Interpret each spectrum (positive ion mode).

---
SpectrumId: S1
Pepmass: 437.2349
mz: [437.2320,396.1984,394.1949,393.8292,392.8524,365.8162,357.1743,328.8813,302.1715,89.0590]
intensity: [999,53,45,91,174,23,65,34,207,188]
annotation: ["C18H38NaO10+ precursor",null,null,null,null,null,"C14H29O10+ (loss of C4H9Na)",null,null,"C4H9O2+"]
ID: Ion formula probably C18H38NaO10+. This ion alone may not settle the call. tR 1.8 min.

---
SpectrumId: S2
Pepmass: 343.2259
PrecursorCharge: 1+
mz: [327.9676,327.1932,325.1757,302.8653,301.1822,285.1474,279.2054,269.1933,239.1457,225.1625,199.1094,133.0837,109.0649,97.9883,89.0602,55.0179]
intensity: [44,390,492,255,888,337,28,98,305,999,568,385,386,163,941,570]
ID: Small ions: 109.0649 C7H9O+, 89.0602 C4H9O2+, 55.0179 C3H3O+. Often a marker: 89.0602 (polyethylene glycol unit); isomers are possible. Formula: undetermined. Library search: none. tR 2.5 min.

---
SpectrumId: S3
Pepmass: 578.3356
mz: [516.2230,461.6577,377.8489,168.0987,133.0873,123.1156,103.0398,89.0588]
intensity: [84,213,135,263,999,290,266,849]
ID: Small ions: 103.0398 C4H7O3+, 89.0588 C4H9O2+. Often a marker: 89.0588 (polyethylene glycol unit); isomers are possible. Formula: undetermined. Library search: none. tR 3.7 min.

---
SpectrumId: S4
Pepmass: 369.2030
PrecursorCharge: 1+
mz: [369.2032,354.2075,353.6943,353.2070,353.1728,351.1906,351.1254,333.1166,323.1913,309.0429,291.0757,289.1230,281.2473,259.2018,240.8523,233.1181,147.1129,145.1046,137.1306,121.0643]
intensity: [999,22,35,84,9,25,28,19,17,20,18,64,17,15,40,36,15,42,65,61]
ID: Ion formula probably C21H30NaO4+. tR 5.7 min.

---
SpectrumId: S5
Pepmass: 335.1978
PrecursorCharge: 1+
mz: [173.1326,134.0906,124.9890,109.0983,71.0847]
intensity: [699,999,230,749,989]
annotation: ["C13H17+",null,null,null,"C5H11+"]
ID: Ion formula C21H28NaO2+; adduct and structure open. This ion alone may not settle the call. tR 6.2 min.

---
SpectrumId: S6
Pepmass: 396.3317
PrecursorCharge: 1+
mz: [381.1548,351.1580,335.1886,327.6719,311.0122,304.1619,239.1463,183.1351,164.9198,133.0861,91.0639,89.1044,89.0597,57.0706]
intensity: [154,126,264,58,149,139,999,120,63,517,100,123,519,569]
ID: C20H46NO6+; most likely C20H42O6 as [M+NH4]+. No structure assigned. Some main peaks are unassigned, so the spectrum may be mixed. tR 6.2 min.

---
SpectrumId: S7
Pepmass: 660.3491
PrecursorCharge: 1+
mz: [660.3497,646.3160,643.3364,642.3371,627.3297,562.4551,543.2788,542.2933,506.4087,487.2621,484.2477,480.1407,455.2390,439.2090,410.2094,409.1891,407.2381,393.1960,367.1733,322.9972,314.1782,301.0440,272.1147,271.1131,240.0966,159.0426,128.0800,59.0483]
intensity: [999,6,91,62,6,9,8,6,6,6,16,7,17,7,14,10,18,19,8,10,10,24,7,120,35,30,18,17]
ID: Mass differences fit H2O to 642.3371. Small ions: 59.0483 C3H7O+. Formula: undetermined. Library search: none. tR 6.6 min.

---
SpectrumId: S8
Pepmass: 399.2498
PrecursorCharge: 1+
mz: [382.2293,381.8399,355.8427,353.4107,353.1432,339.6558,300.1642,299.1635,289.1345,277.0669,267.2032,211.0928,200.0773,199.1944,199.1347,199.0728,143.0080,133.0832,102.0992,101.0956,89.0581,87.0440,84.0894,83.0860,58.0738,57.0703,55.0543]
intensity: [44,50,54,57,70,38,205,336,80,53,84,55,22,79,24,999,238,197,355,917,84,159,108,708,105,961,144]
annotation: [null,null,null,null,null,null,null,null,null,null,null,null,null,null,null,"C6H16O5P+",null,null,null,"C6H13O+",null,"C4H7O2+",null,"C6H11+",null,"C4H9+","C4H7+"]
ID: [M+H]+ of C18H39O7P; best candidate, uncertain: Tri(butoxyethyl)phosphate, CCCCOCCOP(=O)(OCCOCCCC)OCCOCCCC. A better scan would help confirm this. tR 6.8 min.
Possible structures for C18H39O7P [M+H]+ (probability): Tri(butoxyethyl)phosphate, CCCCOCCOP(=O)(OCCOCCCC)OCCOCCCC, p=0.64; tris[2-(2-methylpropoxy)ethyl] phosphate, CC(C)COCCOP(=O)(OCCOCC(C)C)OCCOCC(C)C, p=0.06; something else, p=0.30

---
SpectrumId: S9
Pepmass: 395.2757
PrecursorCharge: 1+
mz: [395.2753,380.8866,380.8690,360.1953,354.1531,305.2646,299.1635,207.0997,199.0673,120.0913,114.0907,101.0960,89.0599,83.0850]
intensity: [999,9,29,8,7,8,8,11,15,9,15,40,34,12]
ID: Small ions: 89.0599 C4H9O2+, 83.0850 C6H11+. Often a marker: 89.0599 (polyethylene glycol unit); isomers are possible. Formula: undetermined. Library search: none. tR 6.8 min.

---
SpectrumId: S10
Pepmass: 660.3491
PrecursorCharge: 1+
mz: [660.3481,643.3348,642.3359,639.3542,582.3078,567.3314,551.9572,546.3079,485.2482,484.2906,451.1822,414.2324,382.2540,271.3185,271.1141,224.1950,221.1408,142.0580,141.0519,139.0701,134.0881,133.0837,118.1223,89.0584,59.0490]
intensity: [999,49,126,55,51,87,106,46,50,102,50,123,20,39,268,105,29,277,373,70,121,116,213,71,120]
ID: Mass differences fit H2O to 642.3359. Small ions: 118.1223 C6H16NO+, 59.0490 C3H7O+. Formula: undetermined. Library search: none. tR 7.1 min.

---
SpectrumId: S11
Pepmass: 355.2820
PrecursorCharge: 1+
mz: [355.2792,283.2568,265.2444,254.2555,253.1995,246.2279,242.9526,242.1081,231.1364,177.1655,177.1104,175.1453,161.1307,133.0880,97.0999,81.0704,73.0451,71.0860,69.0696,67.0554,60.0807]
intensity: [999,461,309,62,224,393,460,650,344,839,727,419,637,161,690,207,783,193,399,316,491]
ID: Small ions: 81.0704 C6H9+, 71.0860 C5H11+, 69.0696 C5H9+, 60.0807 C3H10N+. Formula: undetermined. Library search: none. tR 7.1 min.

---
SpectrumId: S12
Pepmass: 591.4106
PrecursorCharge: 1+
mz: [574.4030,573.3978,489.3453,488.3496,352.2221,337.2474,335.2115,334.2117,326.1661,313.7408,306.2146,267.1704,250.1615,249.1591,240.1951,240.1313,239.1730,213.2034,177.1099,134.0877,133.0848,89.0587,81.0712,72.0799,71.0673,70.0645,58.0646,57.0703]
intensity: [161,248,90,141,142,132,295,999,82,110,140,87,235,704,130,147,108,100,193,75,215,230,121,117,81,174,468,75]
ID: Mass differences fit H2O to 573.3978. Small ions: 89.0587 C4H9O2+, 72.0799 C4H10N+, 70.0645 C4H8N+, 58.0646 C3H8N+, 57.0703 C4H9+. Often a marker: 89.0587 (polyethylene glycol unit), 70.0645 (proline immonium); isomers are possible. Formula: undetermined. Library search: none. tR 7.1 min.

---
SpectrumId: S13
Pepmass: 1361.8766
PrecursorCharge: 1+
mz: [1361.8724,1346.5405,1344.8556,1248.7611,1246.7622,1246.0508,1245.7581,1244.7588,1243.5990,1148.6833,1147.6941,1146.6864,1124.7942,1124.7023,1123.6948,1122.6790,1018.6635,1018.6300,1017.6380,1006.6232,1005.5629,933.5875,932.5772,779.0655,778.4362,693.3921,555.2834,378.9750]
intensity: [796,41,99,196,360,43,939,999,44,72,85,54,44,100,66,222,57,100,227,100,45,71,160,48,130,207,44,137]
annotation: ["C66H117N14O16+ precursor",null,"C66H114N13O16+ (loss of NH3)","C59H102N13O16+",null,null,"C59H101N14O15+","C60H102N13O15+",null,"C56H94N9O16+","C56H95N10O15+",null,null,null,null,"C53H92N11O15+",null,null,null,null,null,null,null,null,null,null,null,null]
ID: Ion formula probably C66H117N14O16+. tR 7.4 min.

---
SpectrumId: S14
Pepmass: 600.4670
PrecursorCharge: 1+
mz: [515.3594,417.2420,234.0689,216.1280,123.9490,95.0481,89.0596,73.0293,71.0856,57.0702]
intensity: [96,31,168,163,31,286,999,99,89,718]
annotation: [null,null,null,null,null,"C6H7O+","C4H9O2+","C3H5O2+","C5H11+","C4H9+"]
ID: Tentatively Polidocanol, CCCCCCCCCCCCOCCOCCOCCOCCOCCOCCOCCOCCOCCO or a related isomer (C30H62O10, [M+NH4]+). tR 7.6 min.
Possible structures for C30H62O10 [M+NH4]+ (probability): Polidocanol, CCCCCCCCCCCCOCCOCCOCCOCCOCCOCCOCCOCCOCCO, p=0.56; CCCCCCCCOCCOCCOCCOCCOCCOCCOCCOCCOCCOCCCC, p=0.13; CCCCCCCOCCOCCOCCOCCOCCOCCOCCOCCOCCOCCCCC, p=0.05; CCCCCCOCCOCCOCCOCCOCCOCCOCCOCCOCCOCCCCCC, p=0.04; CCCCCCCCCCCCC(O)COCCOCCOCCOCCOCCOCCOCCOCCO, p=0.03; something else, p=0.19

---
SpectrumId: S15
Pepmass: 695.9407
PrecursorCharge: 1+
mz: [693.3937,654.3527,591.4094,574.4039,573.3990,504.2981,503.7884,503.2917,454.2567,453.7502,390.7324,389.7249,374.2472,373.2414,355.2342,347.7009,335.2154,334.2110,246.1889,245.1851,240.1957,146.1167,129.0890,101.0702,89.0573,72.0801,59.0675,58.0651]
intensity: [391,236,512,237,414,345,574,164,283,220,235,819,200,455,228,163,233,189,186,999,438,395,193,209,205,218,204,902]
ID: Small ions: 101.0702 C4H9N2O+, 72.0801 C4H10N+, 58.0651 C3H8N+. Formula: undetermined. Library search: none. tR 7.7 min.

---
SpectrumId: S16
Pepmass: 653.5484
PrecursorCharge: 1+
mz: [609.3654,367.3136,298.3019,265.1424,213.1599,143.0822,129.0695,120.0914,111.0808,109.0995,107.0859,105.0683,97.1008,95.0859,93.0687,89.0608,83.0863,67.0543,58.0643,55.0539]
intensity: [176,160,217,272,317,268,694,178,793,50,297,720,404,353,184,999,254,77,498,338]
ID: Small ions: 129.0695 C10H9+, 111.0808 C7H11O+, 107.0859 C8H11+, 97.1008 C7H13+, 95.0859 C7H11+, 83.0863 C6H11+, 67.0543 C5H7+, 58.0643 C3H8N+, 55.0539 C4H7+. Formula: undetermined. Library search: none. tR 7.8 min.

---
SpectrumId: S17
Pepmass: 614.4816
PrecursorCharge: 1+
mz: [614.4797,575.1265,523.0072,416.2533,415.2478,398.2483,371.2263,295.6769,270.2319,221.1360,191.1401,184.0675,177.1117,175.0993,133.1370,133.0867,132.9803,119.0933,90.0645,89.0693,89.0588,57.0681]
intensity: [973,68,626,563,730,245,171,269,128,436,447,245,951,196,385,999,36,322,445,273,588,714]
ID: Ion formula probably C31H68NO10+. tR 7.9 min.

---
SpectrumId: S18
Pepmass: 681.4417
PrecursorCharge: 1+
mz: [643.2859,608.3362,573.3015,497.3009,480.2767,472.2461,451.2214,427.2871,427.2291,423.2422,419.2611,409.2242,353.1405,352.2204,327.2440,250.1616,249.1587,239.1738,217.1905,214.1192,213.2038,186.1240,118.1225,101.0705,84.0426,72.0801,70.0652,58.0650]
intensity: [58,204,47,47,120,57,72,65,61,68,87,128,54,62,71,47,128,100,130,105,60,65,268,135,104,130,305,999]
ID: Small ions: 118.1225 C6H16NO+, 101.0705 C4H9N2O+, 72.0801 C4H10N+, 70.0652 C4H8N+, 58.0650 C3H8N+. Often a marker: 70.0652 (proline immonium); isomers are possible. Formula: undetermined. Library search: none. tR 7.9 min.

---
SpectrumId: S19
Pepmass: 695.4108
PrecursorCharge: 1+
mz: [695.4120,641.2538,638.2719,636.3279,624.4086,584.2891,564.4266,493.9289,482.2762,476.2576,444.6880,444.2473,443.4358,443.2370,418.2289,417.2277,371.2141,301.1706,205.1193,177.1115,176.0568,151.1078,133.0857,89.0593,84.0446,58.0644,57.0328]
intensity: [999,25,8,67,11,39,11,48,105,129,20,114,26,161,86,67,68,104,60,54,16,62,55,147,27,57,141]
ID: Small ions: 89.0593 C4H9O2+, 84.0446 C4H6NO+, 58.0644 C3H8N+, 57.0328 C3H5O+. Often a marker: 89.0593 (polyethylene glycol unit), 84.0446 (glutamate or glutamine fragment); isomers are possible. Formula: undetermined. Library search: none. tR 8.1 min.

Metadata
Source: Tolypocladium inflatum
Instrument: 6545 Q-TOF LC/MS
Preparation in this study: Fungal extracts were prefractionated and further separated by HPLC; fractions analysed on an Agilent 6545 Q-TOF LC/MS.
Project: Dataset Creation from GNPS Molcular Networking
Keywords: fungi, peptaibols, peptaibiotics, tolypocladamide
